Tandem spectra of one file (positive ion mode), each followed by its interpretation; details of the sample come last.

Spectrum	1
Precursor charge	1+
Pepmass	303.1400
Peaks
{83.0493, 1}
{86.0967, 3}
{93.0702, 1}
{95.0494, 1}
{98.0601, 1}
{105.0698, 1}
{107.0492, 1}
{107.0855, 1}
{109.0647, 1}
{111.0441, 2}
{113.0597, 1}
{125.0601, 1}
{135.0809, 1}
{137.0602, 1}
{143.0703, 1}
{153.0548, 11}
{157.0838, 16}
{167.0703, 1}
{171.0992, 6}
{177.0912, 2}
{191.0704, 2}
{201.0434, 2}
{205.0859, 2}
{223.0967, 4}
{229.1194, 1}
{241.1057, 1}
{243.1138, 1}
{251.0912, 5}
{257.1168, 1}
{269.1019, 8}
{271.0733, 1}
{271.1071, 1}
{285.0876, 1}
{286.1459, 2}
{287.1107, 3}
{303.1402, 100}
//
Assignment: Low-mass fragments fit 135.0809 C9H11O+, 125.0601 C7H9O2+, 107.0855 C8H11+, 105.0698 C8H9+, 95.0494 C6H7O+, 93.0702 C7H9+, 86.0967 C5H12N+. No confident formula. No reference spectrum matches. Observed at 189 s.

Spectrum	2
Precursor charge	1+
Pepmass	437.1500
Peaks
{83.0494, 15} "C5H7O+"
{86.0967, 34} "C5H12N+"
{111.0446, 19}
{120.0810, 37} "C8H10N+"
{121.0651, 31}
{157.1018, 18}
{159.0810, 18}
{163.0759, 15}
{185.0970, 15}
{189.0916, 14}
{199.1124, 18}
{211.1127, 16}
{221.0794, 17}
{241.0860, 15}
{267.1029, 28}
{269.1178, 16}
{281.1179, 17}
{283.1347, 16}
{285.1133, 17}
{305.1576, 26} "C21H20FN+•"
{345.1351, 16} "C22H19NO3+•"
{355.1197, 17}
{357.1384, 32} "C23H18FN2O+ (loss of CH4O4)"
{373.1324, 33}
{374.1299, 38}
{375.1101, 19} "C22H17NO5+•"
{385.1369, 15}
{392.1433, 17}
{401.1291, 34} "C24H18FN2O3+ (loss of 2 H2O)"
{402.1220, 35}
{403.1455, 38}
{419.1403, 67} "C24H20FN2O4+ (loss of H2O)"
{420.1283, 73}
{420.1825, 16}
{421.1641, 15}
{437.1558, 100} "precursor"
//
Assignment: Ion formula probably C24H22FN2O5+. This scan alone may not settle the call. Confidence 0.72. Observed at 190 s.

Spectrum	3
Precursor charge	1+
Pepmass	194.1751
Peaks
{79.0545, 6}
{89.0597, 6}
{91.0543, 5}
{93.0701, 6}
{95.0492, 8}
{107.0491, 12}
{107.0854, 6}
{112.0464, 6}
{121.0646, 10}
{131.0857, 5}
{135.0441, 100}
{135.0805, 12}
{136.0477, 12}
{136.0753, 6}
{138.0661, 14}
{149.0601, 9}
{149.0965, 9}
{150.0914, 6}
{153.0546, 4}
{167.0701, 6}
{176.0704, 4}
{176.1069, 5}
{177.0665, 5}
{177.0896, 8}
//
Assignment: No confident formula. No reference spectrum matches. Observed at 189 s.

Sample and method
Source given for the study: environmental samples
Acquired on: Q Exactive
Preparation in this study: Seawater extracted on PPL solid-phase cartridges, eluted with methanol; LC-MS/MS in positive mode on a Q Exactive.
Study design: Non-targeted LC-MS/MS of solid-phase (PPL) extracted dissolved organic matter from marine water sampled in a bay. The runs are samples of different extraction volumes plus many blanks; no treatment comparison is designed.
Material: seawater dissolved organic matter
Extract: PPL solid-phase extraction
Method: positive mode
Study: Marine DOM Hawaii K-Bay Survey
